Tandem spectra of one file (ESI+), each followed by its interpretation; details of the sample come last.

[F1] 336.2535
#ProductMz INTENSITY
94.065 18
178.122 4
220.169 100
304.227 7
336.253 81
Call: Peaks explained: 304.227 C19H30NO2+, 220.169 C14H22NO+, 94.065 C6H8N+. Likely formula C20H33NO3 ([M+H]+, ion C20H34NO3+). Observed at 878 s.

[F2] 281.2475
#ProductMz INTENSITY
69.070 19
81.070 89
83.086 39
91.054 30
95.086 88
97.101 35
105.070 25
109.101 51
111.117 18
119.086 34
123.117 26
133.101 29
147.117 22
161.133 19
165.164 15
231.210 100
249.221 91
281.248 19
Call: Losses from the precursor: CH4O to 249.221. A weak lead: FA 17:2 methyl ester, C18H32O2, [M+H]+. Observed at 890 s.

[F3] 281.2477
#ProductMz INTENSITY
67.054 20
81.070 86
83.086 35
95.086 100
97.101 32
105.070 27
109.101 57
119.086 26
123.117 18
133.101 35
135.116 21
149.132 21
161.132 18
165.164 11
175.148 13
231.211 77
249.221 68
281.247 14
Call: Losses from the precursor: CH4O to 249.221. Peaks explained: 95.086 C7H11+, 81.070 C6H9+. A weak lead: FA 17:2 methyl ester, C18H32O2, [M+H]+. Observed at 891 s.

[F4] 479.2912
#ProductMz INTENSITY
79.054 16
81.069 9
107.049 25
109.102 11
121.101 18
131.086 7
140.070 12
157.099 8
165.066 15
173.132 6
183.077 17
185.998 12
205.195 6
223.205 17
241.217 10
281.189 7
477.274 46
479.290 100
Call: Assigned ions: 121.101 C9H13+, 107.049 C7H7O+. Likely formula C29H38N2O4 ([M+H]+, ion C29H39N2O4+). Observed at 897 s.
Chance of each structure for C29H38N2O4 [M+H]+: Ikarugamycin, CCC1C(C)CC2C1C=CC1C3CC=CC(=O)NCCCC4NC(=O)C(=C(O)C=CC3CC12)C4=O: 0.25 | pactamide C, CCC1CC2CC3C=CC=CC(=O)NCCCC4NC(=O)C(=C4O)C(=O)C=CC=CCC3C2C1C: 0.13 | not listed: 0.62

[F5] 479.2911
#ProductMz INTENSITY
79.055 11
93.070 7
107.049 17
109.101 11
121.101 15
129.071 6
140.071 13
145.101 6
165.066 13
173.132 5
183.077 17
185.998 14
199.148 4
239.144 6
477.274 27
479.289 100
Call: Assigned ions: 183.077 C8H11N2O3+, 107.049 C7H7O+. Likely formula C29H38N2O4 ([M+H]+, ion C29H39N2O4+). Observed at 900 s.
Chance of each structure for C29H38N2O4 [M+H]+: Ikarugamycin, CCC1C(C)CC2C1C=CC1C3CC=CC(=O)NCCCC4NC(=O)C(=C(O)C=CC3CC12)C4=O: 0.25 | pactamide C, CCC1CC2CC3C=CC=CC(=O)NCCCC4NC(=O)C(=C4O)C(=O)C=CC=CCC3C2C1C: 0.13 | not listed: 0.62

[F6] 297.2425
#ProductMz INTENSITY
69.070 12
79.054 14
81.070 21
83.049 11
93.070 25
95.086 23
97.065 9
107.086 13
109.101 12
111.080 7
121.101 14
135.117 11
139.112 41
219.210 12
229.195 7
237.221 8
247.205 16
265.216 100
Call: Losses from the precursor: CH4O to 265.216. Fragment formulas: 265.216 C17H29O2+, 139.112 C9H15O+, 93.070 C7H9+. A weak lead: FA 17:2;O methyl ester, C18H32O3, [M+H]+. Observed at 908 s.

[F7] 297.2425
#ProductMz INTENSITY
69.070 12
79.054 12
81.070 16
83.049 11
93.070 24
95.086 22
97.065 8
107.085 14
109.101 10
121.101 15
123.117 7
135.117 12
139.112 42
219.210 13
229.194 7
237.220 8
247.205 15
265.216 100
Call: Losses from the precursor: CH4O to 265.216. Fragments: 265.216 C17H29O2+, 139.112 C9H15O+, 93.070 C7H9+. A weak lead: FA 17:2;O methyl ester, C18H32O3, [M+H]+. Observed at 909 s.

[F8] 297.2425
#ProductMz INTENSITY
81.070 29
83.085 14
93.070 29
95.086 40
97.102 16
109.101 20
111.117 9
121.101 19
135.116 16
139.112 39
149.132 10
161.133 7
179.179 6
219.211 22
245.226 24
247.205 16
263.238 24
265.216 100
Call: Losses from the precursor: CH4O to 265.216. Fragment formulas: 265.216 C17H29O2+, 95.086 C7H11+. A weak lead: FA 17:2;O methyl ester, C18H32O3, [M+H]+. Observed at 919 s.

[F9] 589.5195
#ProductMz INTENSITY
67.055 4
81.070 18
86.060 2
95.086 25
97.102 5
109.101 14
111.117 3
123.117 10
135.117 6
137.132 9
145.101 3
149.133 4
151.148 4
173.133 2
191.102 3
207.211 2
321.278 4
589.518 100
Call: Tentative formulas, best first: C38H69O4+ (93% of fragment height). If right, neutral C38H68O4, [M+H]+. Assuming C38H69O4+: fragment formulas: 123.117 C9H15+, 109.101 C8H13+, 95.086 C7H11+, 81.070 C6H9+. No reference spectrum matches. Observed at 921 s.

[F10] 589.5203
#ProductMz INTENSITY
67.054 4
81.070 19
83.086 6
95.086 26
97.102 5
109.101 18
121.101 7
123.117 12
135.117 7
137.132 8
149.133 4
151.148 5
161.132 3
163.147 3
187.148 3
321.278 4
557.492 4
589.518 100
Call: Losses from the precursor: CH4O to 557.492. Tentative formulas, best first: C38H69O4+ (100% of fragment height). Assuming C38H69O4+: fragment formulas: 109.101 C8H13+, 95.086 C7H11+, 81.070 C6H9+. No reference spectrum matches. Observed at 922 s.

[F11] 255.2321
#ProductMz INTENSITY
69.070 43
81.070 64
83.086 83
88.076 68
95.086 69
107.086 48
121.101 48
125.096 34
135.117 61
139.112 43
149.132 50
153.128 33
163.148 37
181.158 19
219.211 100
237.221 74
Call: Losses from the precursor: H2O to 237.221, 2 H2O to 219.211. Assigned ions: 237.221 C16H29O+, 219.211 C16H27+, 83.086 C6H11+. Likely formula C16H30O2 ([M+H]+, ion C16H31O2+). Observed at 934 s.
Chance of each structure for C16H30O2 [M+H]+: 5-hexadecanolide, CCCCCCCCCCCC1CCCC(=O)O1: 0.08 | 5-Dodecyldihydro-2(3H)-furanone, CCCCCCCCCCCCC1CCC(=O)O1: 0.04 | 6-isopentyl-9-methyl-5-decenoic acid, CC(C)CCC(=CCCCC(=O)O)CCC(C)C: 0.03 | not listed: 0.85

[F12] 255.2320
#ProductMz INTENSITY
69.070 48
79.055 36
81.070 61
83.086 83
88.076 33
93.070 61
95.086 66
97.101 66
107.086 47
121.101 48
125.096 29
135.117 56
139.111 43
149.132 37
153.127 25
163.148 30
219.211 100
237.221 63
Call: Losses from the precursor: H2O to 237.221, 2 H2O to 219.211. Peaks explained: 237.221 C16H29O+, 219.211 C16H27+, 97.101 C7H13+, 95.086 C7H11+, 93.070 C7H9+, 83.086 C6H11+. Likely formula C16H30O2 ([M+H]+, ion C16H31O2+). Observed at 936 s.
Chance of each structure for C16H30O2 [M+H]+: 5-hexadecanolide, CCCCCCCCCCCC1CCCC(=O)O1: 0.08 | 5-Dodecyldihydro-2(3H)-furanone, CCCCCCCCCCCCC1CCC(=O)O1: 0.04 | 6-isopentyl-9-methyl-5-decenoic acid, CC(C)CCC(=CCCCC(=O)O)CCC(C)C: 0.03 | not listed: 0.85

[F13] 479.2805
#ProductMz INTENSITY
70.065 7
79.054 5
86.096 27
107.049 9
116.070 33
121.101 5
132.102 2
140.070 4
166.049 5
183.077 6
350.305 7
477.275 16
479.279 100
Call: Small ions: 121.101 C9H13+, 116.070 C5H10NO2+, 86.096 C5H12N+, 79.054 C6H7+, 70.065 C4H8N+. Possible markers: 86.096 (leucine or isoleucine immonium), 70.065 (proline immonium). No confident formula. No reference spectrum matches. Observed at 965 s.

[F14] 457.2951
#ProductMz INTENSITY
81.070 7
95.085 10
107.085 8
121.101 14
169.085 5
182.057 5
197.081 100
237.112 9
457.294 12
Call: Best ion formula, uncertain: C28H41O5+. This ion alone may not settle the call. Observed at 967 s.

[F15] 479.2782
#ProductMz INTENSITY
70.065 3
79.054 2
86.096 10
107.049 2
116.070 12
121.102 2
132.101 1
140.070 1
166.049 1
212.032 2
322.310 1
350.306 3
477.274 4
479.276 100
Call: Small ions: 116.070 C5H10NO2+, 86.096 C5H12N+, 79.054 C6H7+, 70.065 C4H8N+. Possible markers: 86.096 (leucine or isoleucine immonium), 70.065 (proline immonium). No confident formula. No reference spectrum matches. Observed at 967 s.

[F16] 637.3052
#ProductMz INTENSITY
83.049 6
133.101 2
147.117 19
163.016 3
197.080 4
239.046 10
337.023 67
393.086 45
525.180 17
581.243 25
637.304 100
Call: Losses from the precursor: C4H8 to 581.243. Fragments: 581.243 C29H43O8P2+, 525.180 C25H35O8P2+, 393.086 C15H23O8P2+, 337.023 C11H15O8P2+, 239.046 C11H12O4P+, 147.117 C11H15+. Tentatively CC(C)(C)c1ccc(OP2(=O)OCC3(CO2)COP(=O)(Oc2ccc(C(C)(C)C)cc2C(C)(C)C)OC3)c(C(C)(C)C)c1 (C33H50O8P2, [M+H]+). Observed at 1001 s.
Chance of each structure for C33H50O8P2 [M+H]+: CC(C)(C)c1ccc(OP2(=O)OCC3(CO2)COP(=O)(Oc2ccc(C(C)(C)C)cc2C(C)(C)C)OC3)c(C(C)(C)C)c1: 0.63 | not listed: 0.37

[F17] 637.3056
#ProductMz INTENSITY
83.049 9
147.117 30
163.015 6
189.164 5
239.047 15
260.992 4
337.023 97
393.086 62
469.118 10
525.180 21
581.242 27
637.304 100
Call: Losses from the precursor: C4H8 to 581.242. Main product ions: 393.086 C15H23O8P2+, 337.023 C11H15O8P2+. Tentatively CC(C)(C)c1ccc(OP2(=O)OCC3(CO2)COP(=O)(Oc2ccc(C(C)(C)C)cc2C(C)(C)C)OC3)c(C(C)(C)C)c1 (C33H50O8P2, [M+H]+). Observed at 1003 s.
Chance of each structure for C33H50O8P2 [M+H]+: CC(C)(C)c1ccc(OP2(=O)OCC3(CO2)COP(=O)(Oc2ccc(C(C)(C)C)cc2C(C)(C)C)OC3)c(C(C)(C)C)c1: 0.63 | not listed: 0.37

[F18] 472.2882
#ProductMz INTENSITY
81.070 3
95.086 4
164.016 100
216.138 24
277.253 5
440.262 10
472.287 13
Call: Losses from the precursor: CH4O to 440.262. Tentative formulas, best first: C28H42NO3S+ (100% of fragment height); C22H43NNaO8+ (100% of fragment height). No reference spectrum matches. Observed at 1011 s.

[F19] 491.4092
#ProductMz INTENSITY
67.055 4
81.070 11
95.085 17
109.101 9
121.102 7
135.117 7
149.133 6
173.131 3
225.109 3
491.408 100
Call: Assigned ions: 95.085 C7H11+, 81.070 C6H9+. Best ion formula, uncertain: C31H55O4+. Observed at 1094 s.

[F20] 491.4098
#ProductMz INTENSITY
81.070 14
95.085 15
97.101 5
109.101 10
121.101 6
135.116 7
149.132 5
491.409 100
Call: Best ion formula, uncertain: C31H55O4+. Observed at 1097 s.

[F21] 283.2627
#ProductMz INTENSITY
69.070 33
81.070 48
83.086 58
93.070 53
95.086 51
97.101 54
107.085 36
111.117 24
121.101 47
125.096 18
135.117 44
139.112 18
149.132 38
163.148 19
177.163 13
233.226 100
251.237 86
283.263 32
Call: Losses from the precursor: CH4O to 251.237. Peaks explained: 251.237 C17H31O+, 233.226 C17H29+, 83.086 C6H11+. Ion formula C18H35O2+; adduct and structure open. Class: Fatty Acyls. Observed at 1129 s.

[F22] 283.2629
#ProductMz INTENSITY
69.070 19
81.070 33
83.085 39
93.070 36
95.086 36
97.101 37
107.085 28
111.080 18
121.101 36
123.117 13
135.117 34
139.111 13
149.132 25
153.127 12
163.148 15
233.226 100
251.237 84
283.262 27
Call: Losses from the precursor: CH4O to 251.237. Peaks explained: 251.237 C17H31O+, 233.226 C17H29+. Ion formula C18H35O2+; adduct and structure open. Class: Fatty Acyls. Observed at 1131 s.

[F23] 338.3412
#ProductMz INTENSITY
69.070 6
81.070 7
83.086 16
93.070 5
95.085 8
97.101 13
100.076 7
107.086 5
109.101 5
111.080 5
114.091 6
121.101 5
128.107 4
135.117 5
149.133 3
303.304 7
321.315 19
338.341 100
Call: Losses from the precursor: NH3 to 321.315, H2O + NH3 to 303.304. Main product ions: 321.315 C22H41O+, 97.101 C7H13+, 95.085 C7H11+, 83.086 C6H11+. Likely formula C22H43NO ([M+H]+, ion C22H44NO+). Class: Fatty Acyls. Observed at 1132 s.

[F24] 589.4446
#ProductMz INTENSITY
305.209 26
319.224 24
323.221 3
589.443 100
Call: Best ion formula, uncertain: C34H62NaO6+. Observed at 1143 s.

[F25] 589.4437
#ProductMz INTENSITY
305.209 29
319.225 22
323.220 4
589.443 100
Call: Best ion formula, uncertain: C34H62NaO6+. Observed at 1144 s.

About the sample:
Organism: Pseudoalteromonas
Instrument: impact II
Medium: agar
Strain: DL2-H1
Extract: Wet
Title: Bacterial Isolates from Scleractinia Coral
